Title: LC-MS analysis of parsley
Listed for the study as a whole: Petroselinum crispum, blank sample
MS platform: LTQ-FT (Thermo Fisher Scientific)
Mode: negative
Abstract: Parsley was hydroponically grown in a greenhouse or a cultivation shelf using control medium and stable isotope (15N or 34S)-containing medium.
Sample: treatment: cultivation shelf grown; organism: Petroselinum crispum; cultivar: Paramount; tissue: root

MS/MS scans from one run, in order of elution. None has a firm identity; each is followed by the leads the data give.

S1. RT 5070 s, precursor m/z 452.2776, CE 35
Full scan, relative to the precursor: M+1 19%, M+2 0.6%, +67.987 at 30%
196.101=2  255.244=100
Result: Tentative composition C21H43NO7P-. This scan alone may not settle the call.

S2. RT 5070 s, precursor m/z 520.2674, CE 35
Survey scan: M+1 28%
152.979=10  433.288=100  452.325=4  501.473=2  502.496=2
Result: Tentative formulas, best first: C27H42N3O3S2-, score 0.21.

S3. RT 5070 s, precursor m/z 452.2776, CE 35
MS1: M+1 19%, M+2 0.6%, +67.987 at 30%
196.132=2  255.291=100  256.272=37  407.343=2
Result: The ion is C21H43NO7P-. This scan alone may not settle the call.

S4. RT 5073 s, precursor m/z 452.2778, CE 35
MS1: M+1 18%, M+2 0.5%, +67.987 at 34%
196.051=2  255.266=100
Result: Tentative composition C21H43NO7P-.

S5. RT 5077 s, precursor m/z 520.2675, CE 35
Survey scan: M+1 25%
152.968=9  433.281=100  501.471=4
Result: Tentative formulas, best first: C24H43NO9P-, score 0.87. If right, neutral C24H44NO9P, [M-H]-.

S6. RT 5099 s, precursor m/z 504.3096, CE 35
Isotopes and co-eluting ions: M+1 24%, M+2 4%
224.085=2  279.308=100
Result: Tentative composition C25H47NO7P-.

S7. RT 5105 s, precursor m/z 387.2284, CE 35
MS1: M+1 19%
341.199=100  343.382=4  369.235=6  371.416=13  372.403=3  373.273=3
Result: Tentative formulas, best first: C22H31N2O4-, score 0.40.

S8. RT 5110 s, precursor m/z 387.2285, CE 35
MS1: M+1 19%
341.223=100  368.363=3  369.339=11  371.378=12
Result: Tentative composition C22H31N2O4-. Confidence 0.65.
Assigned peaks: 341.223: C21H29N2O2- (loss of CH2O2)

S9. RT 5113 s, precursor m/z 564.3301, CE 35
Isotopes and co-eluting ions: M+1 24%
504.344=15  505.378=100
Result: Tentative composition C27H51NO9P-. This scan alone may not settle the call. Much of the strong signal is not assigned to this ion.

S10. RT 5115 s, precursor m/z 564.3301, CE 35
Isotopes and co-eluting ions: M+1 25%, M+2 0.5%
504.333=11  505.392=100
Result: Tentative composition C27H51NO9P-. This scan alone may not settle the call. Much of the strong signal is not assigned to this ion.

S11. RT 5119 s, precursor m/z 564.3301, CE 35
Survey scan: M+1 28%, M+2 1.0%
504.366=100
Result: Tentative composition C27H51NO9P-. This scan alone may not settle the call. Much of the strong signal is not assigned to this ion.

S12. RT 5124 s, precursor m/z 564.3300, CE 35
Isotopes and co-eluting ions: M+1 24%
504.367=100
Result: Tentative composition C27H51NO9P-. This scan alone may not settle the call. Much of the strong signal is not assigned to this ion.

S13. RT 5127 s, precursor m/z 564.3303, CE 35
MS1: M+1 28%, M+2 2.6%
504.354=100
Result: Tentative composition C27H51NO9P-.

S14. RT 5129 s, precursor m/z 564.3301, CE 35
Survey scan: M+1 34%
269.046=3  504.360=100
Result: Tentative composition C27H51NO9P-. This scan alone may not settle the call. Much of the strong signal is not assigned to this ion.

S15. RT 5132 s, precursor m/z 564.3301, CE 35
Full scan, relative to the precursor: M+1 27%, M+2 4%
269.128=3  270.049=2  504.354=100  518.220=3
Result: Tentative composition C27H51NO9P-.

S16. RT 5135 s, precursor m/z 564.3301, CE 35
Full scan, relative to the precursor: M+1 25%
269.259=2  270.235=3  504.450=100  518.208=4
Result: Tentative composition C27H51NO9P-. This scan alone may not settle the call. Much of the strong signal is not assigned to this ion.

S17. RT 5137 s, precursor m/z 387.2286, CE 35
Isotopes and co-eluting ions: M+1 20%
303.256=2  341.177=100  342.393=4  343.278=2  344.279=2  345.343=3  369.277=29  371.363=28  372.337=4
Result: Tentative formulas, best first: C22H31N2O4-, score 0.20.

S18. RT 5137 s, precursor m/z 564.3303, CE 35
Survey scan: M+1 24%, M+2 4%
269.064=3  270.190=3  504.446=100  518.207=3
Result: Tentative composition C27H51NO9P-. This scan alone may not settle the call. Much of the strong signal is not assigned to this ion.

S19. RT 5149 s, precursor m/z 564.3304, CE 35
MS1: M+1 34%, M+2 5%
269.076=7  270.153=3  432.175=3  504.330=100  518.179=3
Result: Tentative composition C27H51NO9P-.

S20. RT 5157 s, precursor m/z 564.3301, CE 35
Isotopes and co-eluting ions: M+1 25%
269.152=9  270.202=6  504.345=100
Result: Tentative formulas, best first: C27H51NO9P-, score 0.87.

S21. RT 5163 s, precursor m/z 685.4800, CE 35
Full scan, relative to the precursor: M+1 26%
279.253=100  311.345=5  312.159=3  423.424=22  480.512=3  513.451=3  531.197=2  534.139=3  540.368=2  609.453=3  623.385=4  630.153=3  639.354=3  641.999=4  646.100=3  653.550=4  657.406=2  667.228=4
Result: Tentative composition C38H70O8P-. This scan alone may not settle the call. Much of the strong signal is not assigned to this ion.

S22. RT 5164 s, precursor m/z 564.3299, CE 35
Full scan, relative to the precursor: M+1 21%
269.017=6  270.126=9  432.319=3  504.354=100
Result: Tentative formulas, best first: C27H51NO9P-, score 0.90.

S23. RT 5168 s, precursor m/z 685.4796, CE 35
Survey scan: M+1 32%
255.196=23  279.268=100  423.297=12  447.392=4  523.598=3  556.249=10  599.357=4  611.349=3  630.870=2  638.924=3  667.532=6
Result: [M-H]- of C38H71O8P; a weak lead is CCCCCC=CCC=CCCCCCCCC(=O)OC(COC(=O)CCCCCCCCCCCCCCC)COP(=O)(O)OC or something close to it. This scan alone may not settle the call. Confidence 0.69.
Assigned peaks: 279.268: C19H35O-; 255.196: C15H27O3-

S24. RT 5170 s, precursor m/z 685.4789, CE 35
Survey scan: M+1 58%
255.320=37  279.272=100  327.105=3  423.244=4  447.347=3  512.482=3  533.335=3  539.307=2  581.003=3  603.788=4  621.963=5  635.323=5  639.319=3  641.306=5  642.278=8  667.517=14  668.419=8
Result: Tentative composition C38H70O8P-. This scan alone may not settle the call.

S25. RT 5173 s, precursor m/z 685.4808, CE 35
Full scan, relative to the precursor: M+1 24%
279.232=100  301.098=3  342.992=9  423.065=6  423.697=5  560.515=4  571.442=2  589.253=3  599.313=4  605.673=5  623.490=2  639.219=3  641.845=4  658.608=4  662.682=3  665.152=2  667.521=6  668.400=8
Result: Tentative composition C38H70O8P-.
